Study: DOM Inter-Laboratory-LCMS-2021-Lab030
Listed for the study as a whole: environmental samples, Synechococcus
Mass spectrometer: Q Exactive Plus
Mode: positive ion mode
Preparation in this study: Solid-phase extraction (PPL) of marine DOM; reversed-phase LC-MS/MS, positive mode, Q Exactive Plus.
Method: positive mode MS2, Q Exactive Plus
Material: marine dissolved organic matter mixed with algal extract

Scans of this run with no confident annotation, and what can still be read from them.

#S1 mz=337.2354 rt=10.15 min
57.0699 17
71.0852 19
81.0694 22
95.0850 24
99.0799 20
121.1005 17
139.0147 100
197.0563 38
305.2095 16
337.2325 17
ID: C20H33O4+; most likely C20H32O4 as [M+H]+. No structure assigned. (p = 0.72).
Fragment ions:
  57.0699 C4H9+
  71.0852 C5H11+
  81.0694 C6H9+
  95.0850 C7H11+
  99.0799 C6H11O+
  305.2095 C19H29O3+ (CH4O lost)
  337.2325 C20H33O4+ precursor

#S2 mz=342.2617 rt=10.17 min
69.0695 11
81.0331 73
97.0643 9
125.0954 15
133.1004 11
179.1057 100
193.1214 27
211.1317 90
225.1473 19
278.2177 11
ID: Tentatively the lipid FA 18:3;O2 methyl ester (C19H32O4, [M+NH4]+). (p = 0.67).
Fragment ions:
  69.0695 C5H9+
  81.0331 C5H5O+
  97.0643 C6H9O+
  125.0954 C8H13O+
  133.1004 C10H13+
  179.1057 C11H15O2+
  211.1317 C12H19O3+
  225.1473 C13H21O3+

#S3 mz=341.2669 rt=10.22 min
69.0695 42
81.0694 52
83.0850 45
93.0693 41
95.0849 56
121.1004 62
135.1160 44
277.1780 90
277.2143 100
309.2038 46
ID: C20H37O4+; most likely C20H36O4 as [M+H]+. No structure assigned. Class: Fatty Acyls. (p = 0.75).
Fragment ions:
  69.0695 C5H9+
  81.0694 C6H9+
  83.0850 C6H11+
  93.0693 C7H9+
  95.0849 C7H11+
  135.1160 C10H15+
  277.2143 C18H29O2+ (C2H8O2 lost)

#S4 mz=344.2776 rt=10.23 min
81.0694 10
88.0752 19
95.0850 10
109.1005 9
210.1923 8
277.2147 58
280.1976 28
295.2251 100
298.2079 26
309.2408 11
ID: [M+NH4]+ of C19H34O4; a weak lead is methyl 7,12-dioxooctadecanoate, CCCCCCC(=O)CCCCC(=O)CCCCCC(=O)OC or something close to it. Class: Fatty Acyls. (p = 0.50).
Fragment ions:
  81.0694 C6H9+
  95.0850 C7H11+
  109.1005 C8H13+
  277.2147 C18H29O2+ (CH9NO2 lost)
  295.2251 C18H31O3+ (CH7NO lost)
  309.2408 C19H33O3+ (H2O + NH3 lost)

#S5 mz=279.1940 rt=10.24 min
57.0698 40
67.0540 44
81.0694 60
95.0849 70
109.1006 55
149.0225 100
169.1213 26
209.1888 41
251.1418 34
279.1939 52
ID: Ion formula C17H27O3+; adduct and structure open. (p = 1.00).
Fragment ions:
  57.0698 C4H9+
  67.0540 C5H7+
  81.0694 C6H9+
  95.0849 C7H11+
  109.1006 C8H13+
  169.1213 C10H17O2+
  209.1888 C14H25O+ (C3H2O2 lost)
  279.1939 C17H27O3+ precursor

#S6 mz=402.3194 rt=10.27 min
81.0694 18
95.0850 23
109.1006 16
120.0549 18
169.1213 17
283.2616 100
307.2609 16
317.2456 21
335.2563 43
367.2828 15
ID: C22H44NO5+; most likely C22H40O5 as [M+NH4]+. No structure assigned. (p = 0.86).
Fragment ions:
  81.0694 C6H9+
  95.0850 C7H11+
  109.1006 C8H13+
  169.1213 C10H17O2+
  283.2616 C18H35O2+
  307.2609 C20H35O2+ (C2H9NO3 lost)
  317.2456 C21H33O2+ (CH11NO3 lost)
  335.2563 C21H35O3+ (CH9NO2 lost)
  367.2828 C22H39O4+ (H2O + NH3 lost)

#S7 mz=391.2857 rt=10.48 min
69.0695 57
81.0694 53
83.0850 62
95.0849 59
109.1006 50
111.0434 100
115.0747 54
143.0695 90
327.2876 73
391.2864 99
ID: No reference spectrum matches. Formula candidates: C21H43O4S+ (score 0.34, explains 90%). Small ions: 143.0695 C7H11O3+, 115.0747 C6H11O2+, 111.0434 C6H7O2+, 109.1006 C8H13+, 95.0849 C7H11+, 83.0850 C6H11+, 81.0694 C6H9+, 69.0695 C5H9+.

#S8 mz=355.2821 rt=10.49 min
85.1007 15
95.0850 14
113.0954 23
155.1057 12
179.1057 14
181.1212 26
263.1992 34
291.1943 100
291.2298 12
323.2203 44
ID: C21H39O4+; most likely C21H38O4 as [M+H]+. No structure assigned. Some main peaks are unassigned, so the spectrum may be mixed.
